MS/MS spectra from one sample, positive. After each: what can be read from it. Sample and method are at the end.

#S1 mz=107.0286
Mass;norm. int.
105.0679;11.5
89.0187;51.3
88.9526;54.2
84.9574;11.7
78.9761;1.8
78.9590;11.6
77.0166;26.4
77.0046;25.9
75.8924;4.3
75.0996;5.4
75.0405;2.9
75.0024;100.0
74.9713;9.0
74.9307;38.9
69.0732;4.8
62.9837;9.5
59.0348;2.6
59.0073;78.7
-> Neutral losses: H2O to 89.0187, CH4O to 75.0024. It comes off at 12.9 min.

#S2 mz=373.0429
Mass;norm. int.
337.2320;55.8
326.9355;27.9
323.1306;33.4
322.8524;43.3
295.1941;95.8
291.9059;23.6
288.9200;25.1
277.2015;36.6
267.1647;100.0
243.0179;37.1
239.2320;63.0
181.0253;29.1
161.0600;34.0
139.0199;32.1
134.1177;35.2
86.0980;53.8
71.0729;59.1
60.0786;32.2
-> Unassigned. It comes off at 15.0 min.

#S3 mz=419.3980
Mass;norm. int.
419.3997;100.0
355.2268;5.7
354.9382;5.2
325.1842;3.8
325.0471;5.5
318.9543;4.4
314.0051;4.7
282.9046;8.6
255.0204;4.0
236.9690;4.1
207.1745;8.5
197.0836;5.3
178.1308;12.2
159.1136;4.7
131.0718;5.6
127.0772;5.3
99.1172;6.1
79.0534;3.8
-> Ion formula probably C25H52N2NaO+. Another ion of the same compound would help confirm this. It comes off at 14.2 min.

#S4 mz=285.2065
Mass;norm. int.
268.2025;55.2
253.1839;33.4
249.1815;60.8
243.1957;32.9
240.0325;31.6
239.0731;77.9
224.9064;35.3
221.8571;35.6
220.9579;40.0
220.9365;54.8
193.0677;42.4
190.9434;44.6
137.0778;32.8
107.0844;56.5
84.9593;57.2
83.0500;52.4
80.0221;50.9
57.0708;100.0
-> Ion formula probably C16H29O4+. Some main peaks are unassigned, so the spectrum may be mixed. It comes off at 13.9 min.

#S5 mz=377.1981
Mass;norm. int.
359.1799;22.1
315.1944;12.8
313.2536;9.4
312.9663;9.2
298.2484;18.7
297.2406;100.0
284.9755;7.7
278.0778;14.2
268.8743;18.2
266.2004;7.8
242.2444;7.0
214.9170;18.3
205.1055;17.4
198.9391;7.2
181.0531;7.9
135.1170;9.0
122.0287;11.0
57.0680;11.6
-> Neutral losses: SO3 to 297.2406. It comes off at 14.0 min.

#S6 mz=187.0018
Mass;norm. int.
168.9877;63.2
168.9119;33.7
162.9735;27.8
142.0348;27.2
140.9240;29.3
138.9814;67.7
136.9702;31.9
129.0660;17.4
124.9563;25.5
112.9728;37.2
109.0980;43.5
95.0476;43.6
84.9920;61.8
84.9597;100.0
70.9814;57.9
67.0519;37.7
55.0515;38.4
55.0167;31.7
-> No annotation. It comes off at 12.9 min.

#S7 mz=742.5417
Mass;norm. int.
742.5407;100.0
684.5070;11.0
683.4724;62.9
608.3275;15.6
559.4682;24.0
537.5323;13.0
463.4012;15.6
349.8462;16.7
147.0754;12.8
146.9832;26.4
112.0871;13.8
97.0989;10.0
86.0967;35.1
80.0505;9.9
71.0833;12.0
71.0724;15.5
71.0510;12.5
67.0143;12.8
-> Not annotated. It comes off at 14.9 min.

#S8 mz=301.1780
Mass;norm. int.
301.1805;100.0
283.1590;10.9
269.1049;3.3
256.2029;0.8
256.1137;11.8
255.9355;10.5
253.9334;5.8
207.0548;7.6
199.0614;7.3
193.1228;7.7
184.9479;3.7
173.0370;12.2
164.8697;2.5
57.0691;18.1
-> Ion formula probably C17H26NaO3+. Another ion of the same compound would help confirm this. It comes off at 15.2 min.

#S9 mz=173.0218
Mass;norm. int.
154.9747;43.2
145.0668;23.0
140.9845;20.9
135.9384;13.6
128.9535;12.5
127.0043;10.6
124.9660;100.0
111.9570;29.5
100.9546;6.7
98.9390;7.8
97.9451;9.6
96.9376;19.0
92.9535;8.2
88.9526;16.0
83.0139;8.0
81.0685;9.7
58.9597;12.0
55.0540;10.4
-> Not annotated. It comes off at 13.2 min.

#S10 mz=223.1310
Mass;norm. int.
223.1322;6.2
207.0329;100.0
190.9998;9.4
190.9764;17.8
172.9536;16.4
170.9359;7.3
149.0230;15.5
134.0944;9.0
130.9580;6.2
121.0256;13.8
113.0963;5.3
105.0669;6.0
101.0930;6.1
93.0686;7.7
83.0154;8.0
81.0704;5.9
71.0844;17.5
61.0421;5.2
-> Not annotated. It comes off at 13.8 min.

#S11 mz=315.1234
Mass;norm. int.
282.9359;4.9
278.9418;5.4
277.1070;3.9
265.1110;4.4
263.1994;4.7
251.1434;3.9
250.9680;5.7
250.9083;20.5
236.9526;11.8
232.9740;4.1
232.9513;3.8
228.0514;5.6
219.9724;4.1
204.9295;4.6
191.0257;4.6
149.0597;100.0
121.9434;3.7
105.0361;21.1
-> Likely Diethylene glycol dibenzoate, O=C(OCCOCCOC(=O)c1ccccc1)c1ccccc1 (C18H18O5, [M+H]+). (p = 0.79). It comes off at 14.3 min.
Candidates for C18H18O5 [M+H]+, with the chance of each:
- Diethylene glycol dibenzoate, O=C(OCCOCCOC(=O)c1ccccc1)c1ccccc1, p=0.79
- not listed, p=0.21
Annotated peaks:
- 149.0597 = C9H9O2+ (piece *CCOC(=O)c1ccccc1)

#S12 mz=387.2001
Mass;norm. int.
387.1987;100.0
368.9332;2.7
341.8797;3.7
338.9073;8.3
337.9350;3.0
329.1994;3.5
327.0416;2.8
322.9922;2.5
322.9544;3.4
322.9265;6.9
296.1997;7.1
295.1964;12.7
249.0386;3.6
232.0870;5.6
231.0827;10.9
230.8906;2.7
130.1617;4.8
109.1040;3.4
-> Unknown. It comes off at 13.1 min.

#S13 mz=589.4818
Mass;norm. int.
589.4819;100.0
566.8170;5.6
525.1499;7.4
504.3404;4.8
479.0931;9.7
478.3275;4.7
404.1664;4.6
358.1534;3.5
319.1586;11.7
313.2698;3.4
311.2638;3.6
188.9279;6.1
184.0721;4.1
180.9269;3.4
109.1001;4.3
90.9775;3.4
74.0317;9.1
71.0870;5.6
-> No annotation. It comes off at 15.4 min.

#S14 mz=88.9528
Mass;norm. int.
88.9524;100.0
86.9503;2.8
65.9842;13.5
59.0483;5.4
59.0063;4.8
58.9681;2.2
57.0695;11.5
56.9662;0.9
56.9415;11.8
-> Unassigned. It comes off at 14.6 min.

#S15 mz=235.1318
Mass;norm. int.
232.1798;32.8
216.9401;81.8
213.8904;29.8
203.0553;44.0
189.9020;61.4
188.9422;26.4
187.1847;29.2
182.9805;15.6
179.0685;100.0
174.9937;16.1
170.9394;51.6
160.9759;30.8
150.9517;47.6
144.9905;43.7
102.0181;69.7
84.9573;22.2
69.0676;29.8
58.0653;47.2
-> Neutral losses: C4H8 to 179.0685. It comes off at 13.4 min.

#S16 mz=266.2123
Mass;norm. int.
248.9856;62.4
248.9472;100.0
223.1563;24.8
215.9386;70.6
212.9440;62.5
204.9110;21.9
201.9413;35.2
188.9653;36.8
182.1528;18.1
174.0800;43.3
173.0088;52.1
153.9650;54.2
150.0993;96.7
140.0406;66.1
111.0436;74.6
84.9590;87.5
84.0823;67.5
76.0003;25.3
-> Ion formula probably C14H29NNaO2+. Another ion of the same compound would help confirm this. Some main peaks are unassigned, so the spectrum may be mixed. It comes off at 14.8 min.

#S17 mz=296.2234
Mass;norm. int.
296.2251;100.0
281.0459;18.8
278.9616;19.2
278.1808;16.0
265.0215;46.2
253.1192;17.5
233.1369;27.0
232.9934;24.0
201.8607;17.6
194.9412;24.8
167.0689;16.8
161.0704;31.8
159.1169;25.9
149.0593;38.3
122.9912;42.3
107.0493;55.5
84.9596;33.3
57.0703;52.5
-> Ion formula probably C17H30NO3+. Some main peaks are unassigned, so the spectrum may be mixed. It comes off at 15.3 min.

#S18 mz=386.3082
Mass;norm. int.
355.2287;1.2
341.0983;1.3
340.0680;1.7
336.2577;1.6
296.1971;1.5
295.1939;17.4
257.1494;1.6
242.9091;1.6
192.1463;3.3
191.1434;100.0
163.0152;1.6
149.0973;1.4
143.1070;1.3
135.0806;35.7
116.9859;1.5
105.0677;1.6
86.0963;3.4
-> [M+NH4]+ of C25H36O2; best candidate, uncertain: 2,2'-Methylenebis(6-tert-butyl-4-ethylphenol), CCc1cc(Cc2cc(CC)cc(C(C)(C)C)c2O)c(O)c(C(C)(C)C)c1. Likely class: Benzene and substituted derivatives. (p = 0.53). It comes off at 14.6 min.
Candidates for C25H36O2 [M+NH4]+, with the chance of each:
- 2,2'-Methylenebis(6-tert-butyl-4-ethylphenol), CCc1cc(Cc2cc(CC)cc(C(C)(C)C)c2O)c(O)c(C(C)(C)C)c1, p=0.53
- COc1c(Cc2cc(C)cc(C(C)(C)C)c2OC)cc(C)cc1C(C)(C)C, p=0.16
- not listed, p=0.31
Annotated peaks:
- 135.0806 = C9H11O+
- 191.1434 = C13H19O+

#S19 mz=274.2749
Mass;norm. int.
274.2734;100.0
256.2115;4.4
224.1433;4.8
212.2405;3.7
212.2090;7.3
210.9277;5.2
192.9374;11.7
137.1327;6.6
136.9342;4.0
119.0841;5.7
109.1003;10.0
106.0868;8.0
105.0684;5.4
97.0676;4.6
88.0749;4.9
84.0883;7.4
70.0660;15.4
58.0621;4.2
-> Ion formula probably C16H36NO2+. It comes off at 14.8 min.

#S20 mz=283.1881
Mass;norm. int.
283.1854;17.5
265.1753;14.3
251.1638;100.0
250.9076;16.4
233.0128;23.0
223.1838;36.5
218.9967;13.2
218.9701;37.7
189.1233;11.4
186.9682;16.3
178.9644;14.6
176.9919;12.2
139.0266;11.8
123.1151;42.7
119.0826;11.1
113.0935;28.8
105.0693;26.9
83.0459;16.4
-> Neutral losses: H2O to 265.1753. It comes off at 14.5 min.

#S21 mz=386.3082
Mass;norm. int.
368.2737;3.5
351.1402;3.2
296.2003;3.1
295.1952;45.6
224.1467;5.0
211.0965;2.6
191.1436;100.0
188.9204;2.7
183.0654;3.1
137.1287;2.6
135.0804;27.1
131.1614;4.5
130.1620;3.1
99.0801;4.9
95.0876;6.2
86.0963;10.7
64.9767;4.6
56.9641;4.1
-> [M+NH4]+ of C25H36O2; best candidate, uncertain: 2,2'-Methylenebis(6-tert-butyl-4-ethylphenol), CCc1cc(Cc2cc(CC)cc(C(C)(C)C)c2O)c(O)c(C(C)(C)C)c1. A better scan would help confirm this. (p = 0.57). It comes off at 14.1 min.
Candidates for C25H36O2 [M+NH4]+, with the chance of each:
- 2,2'-Methylenebis(6-tert-butyl-4-ethylphenol), CCc1cc(Cc2cc(CC)cc(C(C)(C)C)c2O)c(O)c(C(C)(C)C)c1, p=0.57
- Cc1cc(C(C)(C)C)c(O)c(C)c1Cc1c(C)cc(C(C)(C)C)c(O)c1C, p=0.15
- not listed, p=0.28
Annotated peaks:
- 99.0801 = C6H11O+
- 135.0804 = C9H11O+
- 191.1436 = C13H19O+

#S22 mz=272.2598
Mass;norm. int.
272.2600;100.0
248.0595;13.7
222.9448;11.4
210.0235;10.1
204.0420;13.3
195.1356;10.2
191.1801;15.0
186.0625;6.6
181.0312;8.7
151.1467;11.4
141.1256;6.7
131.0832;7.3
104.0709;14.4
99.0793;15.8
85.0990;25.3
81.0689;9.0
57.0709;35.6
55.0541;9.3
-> Ion formula probably C16H34NO2+. It comes off at 15.0 min.

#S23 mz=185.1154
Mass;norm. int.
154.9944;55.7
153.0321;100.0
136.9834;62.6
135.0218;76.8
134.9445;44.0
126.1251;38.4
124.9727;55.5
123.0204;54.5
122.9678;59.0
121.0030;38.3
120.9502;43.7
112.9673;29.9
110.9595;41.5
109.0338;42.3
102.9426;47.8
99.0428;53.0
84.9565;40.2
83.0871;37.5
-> No confident match or formula. It comes off at 13.2 min.

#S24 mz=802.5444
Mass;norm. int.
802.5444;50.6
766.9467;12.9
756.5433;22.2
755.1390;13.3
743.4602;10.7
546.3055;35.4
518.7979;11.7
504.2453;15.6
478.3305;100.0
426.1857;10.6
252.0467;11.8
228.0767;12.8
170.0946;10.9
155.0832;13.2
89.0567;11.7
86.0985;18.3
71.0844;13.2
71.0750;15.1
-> Ion formula probably C44H78NNaO8P+. Another ion of the same compound would help confirm this. (p = 0.64). It comes off at 15.1 min.
Annotated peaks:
- 71.0844 = C5H11+
- 504.2453 = C25H40NNaO6P+
- 743.4602 = C41H69NaO8P+
- 802.5444 = C44H78NNaO8P+ precursor

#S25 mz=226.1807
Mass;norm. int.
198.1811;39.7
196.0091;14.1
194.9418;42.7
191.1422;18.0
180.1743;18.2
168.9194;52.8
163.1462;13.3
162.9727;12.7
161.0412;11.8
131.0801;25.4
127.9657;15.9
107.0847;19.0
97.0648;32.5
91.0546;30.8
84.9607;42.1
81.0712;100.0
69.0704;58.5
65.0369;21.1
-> Likely formula C13H23NO2 ([M+H]+, ion C13H24NO2+). (p = 0.86). It comes off at 13.2 min.
Annotated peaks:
- 65.0369 = C5H5+
- 69.0704 = C5H9+
- 81.0712 = C6H9+
- 91.0546 = C7H7+
- 97.0648 = C6H9O+
- 107.0847 = C8H11+
- 180.1743 = C12H22N+
- 191.1422 = C13H19O+

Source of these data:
Acquired on: 6545 Q-TOF LC/MS
Run type: blank
Data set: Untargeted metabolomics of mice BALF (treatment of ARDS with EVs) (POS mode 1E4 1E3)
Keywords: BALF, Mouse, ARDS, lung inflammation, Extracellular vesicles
